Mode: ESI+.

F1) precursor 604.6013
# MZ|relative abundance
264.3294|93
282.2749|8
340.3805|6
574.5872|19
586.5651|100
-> Best ion formula, uncertain: C40H78NO2+. A better scan would help confirm this. It comes off at 24.3 min.

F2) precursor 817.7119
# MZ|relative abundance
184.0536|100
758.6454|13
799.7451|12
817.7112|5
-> Best ion formula, uncertain: C47H98N2O6P+. A better scan would help confirm this. It comes off at 24.3 min.

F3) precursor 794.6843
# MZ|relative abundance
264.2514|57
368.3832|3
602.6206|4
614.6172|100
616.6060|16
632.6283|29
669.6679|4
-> Best ion formula, uncertain: C48H92NO7+. A better scan would help confirm this. It comes off at 24.4 min.

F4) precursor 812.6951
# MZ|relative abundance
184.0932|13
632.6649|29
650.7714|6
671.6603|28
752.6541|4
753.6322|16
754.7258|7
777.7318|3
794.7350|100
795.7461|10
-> Best ion formula, uncertain: C48H94NO8+. Much of the strong signal is not assigned to this ion. It comes off at 24.4 min.

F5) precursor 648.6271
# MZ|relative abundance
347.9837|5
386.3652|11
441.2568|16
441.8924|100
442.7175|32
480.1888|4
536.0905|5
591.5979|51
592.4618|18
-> Likely inorganic or metal-containing ion. (p = 0.65). It comes off at 24.4 min.

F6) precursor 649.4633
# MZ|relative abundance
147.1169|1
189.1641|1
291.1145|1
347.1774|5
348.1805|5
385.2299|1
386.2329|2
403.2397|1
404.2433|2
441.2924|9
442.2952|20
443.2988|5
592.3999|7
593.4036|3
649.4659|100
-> Best ion formula, uncertain: C42H64O3P+. What was isolated is the M+2 isotope of that ion. It comes off at 24.6 min.

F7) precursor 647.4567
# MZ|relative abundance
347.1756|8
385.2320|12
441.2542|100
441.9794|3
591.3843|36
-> [M+H]+ of C42H63O3P; best candidate, uncertain: Irgafos 168, CC(C)(C)c1ccc(OP(Oc2ccc(C(C)(C)C)cc2C(C)(C)C)Oc2ccc(C(C)(C)C)cc2C(C)(C)C)c(C(C)(C)C)c1. Likely class: Benzene and substituted derivatives. A better scan would help confirm this. (p = 0.65). It comes off at 24.6 min.
Chance of each structure for C42H63O3P [M+H]+: Irgafos 168, CC(C)(C)c1ccc(OP(Oc2ccc(C(C)(C)C)cc2C(C)(C)C)Oc2ccc(C(C)(C)C)cc2C(C)(C)C)c(C(C)(C)C)c1 (65%); tris(2,4-dibutylphenyl) phosphite, CCCCc1ccc(OP(Oc2ccc(CCCC)cc2CCCC)Oc2ccc(CCCC)cc2CCCC)c(CCCC)c1 (3%); other (32%)
Fragment ions: 347.1756 C20H28O3P+; 441.2542 C27H38O3P+

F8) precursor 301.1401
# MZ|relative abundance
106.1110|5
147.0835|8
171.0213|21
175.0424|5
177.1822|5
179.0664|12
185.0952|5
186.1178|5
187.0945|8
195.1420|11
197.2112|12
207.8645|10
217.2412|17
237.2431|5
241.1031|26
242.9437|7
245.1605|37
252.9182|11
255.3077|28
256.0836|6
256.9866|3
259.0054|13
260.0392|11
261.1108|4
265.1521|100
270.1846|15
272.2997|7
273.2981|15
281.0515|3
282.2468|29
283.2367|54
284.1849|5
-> Best ion formula, uncertain: C16H22NaO4+. A better scan would help confirm this. It comes off at 24.6 min.

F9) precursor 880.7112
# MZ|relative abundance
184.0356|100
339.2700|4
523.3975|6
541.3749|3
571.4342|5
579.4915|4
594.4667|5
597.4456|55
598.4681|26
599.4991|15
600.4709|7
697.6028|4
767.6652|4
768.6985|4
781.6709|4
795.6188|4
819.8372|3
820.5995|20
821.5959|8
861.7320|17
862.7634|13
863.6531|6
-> Best ion formula, uncertain: C52H99NO7P+. A better scan would help confirm this. It comes off at 24.6 min.

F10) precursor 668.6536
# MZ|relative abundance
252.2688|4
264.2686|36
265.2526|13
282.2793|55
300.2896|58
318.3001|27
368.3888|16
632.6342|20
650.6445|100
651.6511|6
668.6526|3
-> Probably Cer 42:0;O3, C42H85NO4, as [M+H]+. (p = 0.74). It comes off at 24.7 min.
Fragment ions: 252.2688 C17H34N+; 264.2686 C18H34N+; 265.2526 C18H33O+; 282.2793 C18H36NO+; 300.2896 C18H38NO2+; 318.3001 C18H40NO3+; 368.3888 C24H50NO+; 632.6342 C42H82NO2+ (loss of 2 H2O); 650.6445 C42H84NO3+ (loss of H2O); 668.6526 C42H86NO4+ (precursor)

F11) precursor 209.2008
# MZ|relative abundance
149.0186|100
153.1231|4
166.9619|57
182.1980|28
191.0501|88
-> Composition C13H25N2+; not identified further. A better scan would help confirm this. Much of the strong signal is not assigned to this ion. It comes off at 24.7 min.

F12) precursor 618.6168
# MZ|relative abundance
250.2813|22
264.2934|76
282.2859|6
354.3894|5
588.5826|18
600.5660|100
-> Composition C41H80NO2+; not identified further. A better scan would help confirm this. Much of the strong signal is not assigned to this ion. It comes off at 24.7 min.

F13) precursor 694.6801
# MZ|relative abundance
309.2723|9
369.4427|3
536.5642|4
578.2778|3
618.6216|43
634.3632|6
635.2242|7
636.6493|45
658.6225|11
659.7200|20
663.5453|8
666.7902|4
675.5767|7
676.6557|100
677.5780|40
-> Likely inorganic or metal-containing ion. (p = 0.65). It comes off at 24.8 min.

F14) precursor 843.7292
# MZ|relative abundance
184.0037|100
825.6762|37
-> Best ion formula, uncertain: C49H100N2O6P+. It comes off at 24.9 min.

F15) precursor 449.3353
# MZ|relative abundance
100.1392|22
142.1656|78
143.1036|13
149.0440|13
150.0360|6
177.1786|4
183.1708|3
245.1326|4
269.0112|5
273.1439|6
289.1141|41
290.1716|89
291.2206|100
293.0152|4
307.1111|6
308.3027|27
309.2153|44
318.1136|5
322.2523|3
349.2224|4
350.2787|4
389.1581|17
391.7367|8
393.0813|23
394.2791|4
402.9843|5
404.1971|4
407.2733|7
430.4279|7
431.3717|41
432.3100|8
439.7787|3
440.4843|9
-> Best ion formula, uncertain: C26H45N2O4+. A better scan would help confirm this. Much of the strong signal is not assigned to this ion. It comes off at 24.9 min.

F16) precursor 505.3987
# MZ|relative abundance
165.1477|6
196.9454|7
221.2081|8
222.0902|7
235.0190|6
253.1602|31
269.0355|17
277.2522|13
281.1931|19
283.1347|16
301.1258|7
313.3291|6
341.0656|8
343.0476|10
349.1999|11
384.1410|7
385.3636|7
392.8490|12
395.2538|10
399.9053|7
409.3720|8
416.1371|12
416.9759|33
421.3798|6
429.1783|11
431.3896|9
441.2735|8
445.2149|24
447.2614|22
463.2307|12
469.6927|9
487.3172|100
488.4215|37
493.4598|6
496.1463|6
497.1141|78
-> Best ion formula, uncertain: C30H53N2O4+. A better scan would help confirm this. Much of the strong signal is not assigned to this ion. It comes off at 24.9 min.

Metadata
Species: Homo sapiens
Extract: modified Folch chloroform/methanol
Method: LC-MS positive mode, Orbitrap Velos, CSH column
Material: plasma
Dataset: From prevention to disease perturbations: A multi-omic assessment of exercise and myocardial infarctions
